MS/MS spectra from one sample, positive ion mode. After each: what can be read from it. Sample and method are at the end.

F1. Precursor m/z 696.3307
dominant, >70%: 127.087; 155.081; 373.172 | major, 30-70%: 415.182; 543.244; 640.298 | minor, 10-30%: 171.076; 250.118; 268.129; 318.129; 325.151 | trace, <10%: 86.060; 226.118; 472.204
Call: Ion C29H46N9O11+, likely [M+H]+ of C29H45N9O11; structure open. A better scan would help confirm this. Estimated probability 0.79. Retention time: 169 s. Collision energy 30.
Structure candidates for C29H45N9O11 [M+H]+, most likely first: CC(NC(=O)CNC(=O)C(CCC(N)=O)NC(=O)C1CCCN1C(=O)CNC(=O)C1CC(O)CN1C(=O)C1CCCN1C(=O)CN)C(=O)O (in silico) 15%; none of these 85%
Assigned peaks: m/z 86.060 C4H8NO+; m/z 127.087 C6H11N2O+; m/z 155.081 C7H11N2O2+; m/z 171.076 C7H11N2O3+; m/z 226.118 C10H16N3O3+; m/z 250.118 C12H16N3O3+; m/z 268.129 C12H18N3O4+; m/z 318.129 C12H20N3O7+; m/z 325.151 C14H21N4O5+; m/z 373.172 C15H25N4O7+; m/z 415.182 C17H27N4O8+

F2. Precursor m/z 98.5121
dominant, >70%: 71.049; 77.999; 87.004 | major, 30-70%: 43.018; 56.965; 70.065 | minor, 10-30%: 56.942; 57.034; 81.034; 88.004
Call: No confident formula. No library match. Retention time: 171 s. Collision energy 30.

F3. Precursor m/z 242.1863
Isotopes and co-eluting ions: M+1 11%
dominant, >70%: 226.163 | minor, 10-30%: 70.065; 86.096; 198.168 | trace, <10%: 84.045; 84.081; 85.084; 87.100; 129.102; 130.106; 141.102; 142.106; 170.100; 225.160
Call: Ion formula C12H24N3O2+; adduct and structure open. A better scan would help confirm this. Some main peaks are unassigned, so the spectrum may be mixed. Retention time: 171 s. Collision energy 30.

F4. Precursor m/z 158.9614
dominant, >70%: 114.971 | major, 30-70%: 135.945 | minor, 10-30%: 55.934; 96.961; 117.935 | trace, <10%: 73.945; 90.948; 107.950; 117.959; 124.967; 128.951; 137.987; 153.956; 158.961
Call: Reads as inorganic or metal-containing ion. Estimated probability 0.80. Retention time: 171 s. Collision energy 30.

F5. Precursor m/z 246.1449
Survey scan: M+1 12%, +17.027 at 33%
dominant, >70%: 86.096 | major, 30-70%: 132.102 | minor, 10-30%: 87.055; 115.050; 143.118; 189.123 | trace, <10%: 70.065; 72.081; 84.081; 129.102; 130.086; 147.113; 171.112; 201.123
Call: Tentatively Gly-Gly-Leu, CC(C)CC(NC(=O)CNC(=O)CN)C(=O)O or a related isomer (C10H19N3O4, [M+H]+). Estimated probability 0.61. Retention time: 172 s. Collision energy 30.
Structure candidates for C10H19N3O4 [M+H]+, most likely first: Gly-Gly-Leu, CC(C)CC(NC(=O)CNC(=O)CN)C(=O)O 61%; Gly-Gly-Ile, CCC(C)C(NC(=O)CNC(=O)CN)C(=O)O 4%; none of these 35%
Assigned peaks: m/z 72.081 C4H10N+; m/z 84.081 C5H10N+; m/z 86.096 C5H12N+; m/z 87.055 C3H7N2O+; m/z 115.050 C4H7N2O2+; m/z 129.102 C6H13N2O+; m/z 132.102 C6H14NO2+; m/z 143.118 C7H15N2O+; m/z 147.113 C6H15N2O2+ loss of C4H5NO2; m/z 189.123 C8H17N2O3+ loss of C2H3NO; m/z 201.123 C9H17N2O3+ loss of CH3NO

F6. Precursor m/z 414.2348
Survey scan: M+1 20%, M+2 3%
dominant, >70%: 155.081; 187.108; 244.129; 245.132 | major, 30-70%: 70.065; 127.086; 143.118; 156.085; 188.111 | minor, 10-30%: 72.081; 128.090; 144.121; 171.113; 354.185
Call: Tentatively CC(N)C(=O)NC(C(=O)NCC(=O)N1CCCC1C(=O)NC(C)C(=O)O)C(C)C or a related isomer (C18H31N5O6, [M+H]+). Estimated probability 0.50. Retention time: 177 s. Collision energy 30.
Structure candidates for C18H31N5O6 [M+H]+, most likely first: CC(N)C(=O)NC(C(=O)NCC(=O)N1CCCC1C(=O)NC(C)C(=O)O)C(C)C 28%; none of these 72%
Assigned peaks: m/z 70.065 C4H8N+; m/z 72.081 C4H10N+; m/z 127.086 C6H11N2O+; m/z 143.118 C7H15N2O+; m/z 155.081 C7H11N2O2+; m/z 171.113 C8H15N2O2+; m/z 187.108 C8H15N2O3+; m/z 244.129 C10H18N3O4+

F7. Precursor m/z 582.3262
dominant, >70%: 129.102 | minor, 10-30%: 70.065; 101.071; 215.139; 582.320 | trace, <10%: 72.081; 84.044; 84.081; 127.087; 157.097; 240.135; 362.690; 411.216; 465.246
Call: Ion C26H44N7O8+, likely [M+H]+ of C26H43N7O8; structure open. Estimated probability 0.88. The spectrum may be mixed. Retention time: 178 s. Collision energy 30.
Structure candidates for C26H43N7O8 [M+H]+, most likely first: CC(C)C(NC(=O)C1CCCN1C(=O)C(CCCCN)NC(=O)C(CCC(N)=O)NC(=O)C1CCC(=O)N1)C(=O)O (in silico) 21%; none of these 79%
Assigned peaks: m/z 70.065 C4H8N+; m/z 72.081 C4H10N+; m/z 84.044 C4H6NO+; m/z 84.081 C5H10N+; m/z 101.071 C4H9N2O+; m/z 127.087 C6H11N2O+; m/z 129.102 C6H13N2O+; m/z 157.097 C7H13N2O2+; m/z 215.139 C10H19N2O3+; m/z 240.135 C11H18N3O3+; m/z 465.246 C21H33N6O6+; m/z 582.320 C26H44N7O8+ precursor

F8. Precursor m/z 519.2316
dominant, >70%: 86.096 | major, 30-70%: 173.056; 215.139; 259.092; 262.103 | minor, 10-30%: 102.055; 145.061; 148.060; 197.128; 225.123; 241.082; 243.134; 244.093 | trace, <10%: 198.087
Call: Ion C21H35N4O11+, likely [M+H]+ of C21H34N4O11; structure open. A better scan would help confirm this. Estimated probability 0.90. The spectrum may be mixed. Retention time: 180 s. Collision energy 30.
Structure candidates for C21H34N4O11 [M+H]+, most likely first: CC(C)CC(NC(=O)C(N)CCC(=O)O)C(=O)NC(CCC(=O)O)C(=O)NC(CCC(=O)O)C(=O)O (in silico) 12%; none of these 88%
Assigned peaks: m/z 86.096 C5H12N+; m/z 102.055 C4H8NO2+; m/z 145.061 C5H9N2O3+; m/z 148.060 C5H10NO4+; m/z 173.056 C6H9N2O4+; m/z 197.128 C10H17N2O2+; m/z 198.087 C8H12N3O3+; m/z 215.139 C10H19N2O3+; m/z 225.123 C11H17N2O3+; m/z 241.082 C10H13N2O5+; m/z 243.134 C11H19N2O4+; m/z 244.093 C9H14N3O5+; m/z 259.092 C10H15N2O6+; m/z 262.103 C9H16N3O6+

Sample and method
Organism: Lacticaseibacillus casei
Acquired on: Thermo Orbitrap Exploris 120
Time: 2 hours
Genotype: wild type
Dose: 1.5 mM
Medium: MRS
Method: positive ion mode, reversed phase
Material: bacterial cells
Treatment: hydrogen peroxide oxidative stress
Title: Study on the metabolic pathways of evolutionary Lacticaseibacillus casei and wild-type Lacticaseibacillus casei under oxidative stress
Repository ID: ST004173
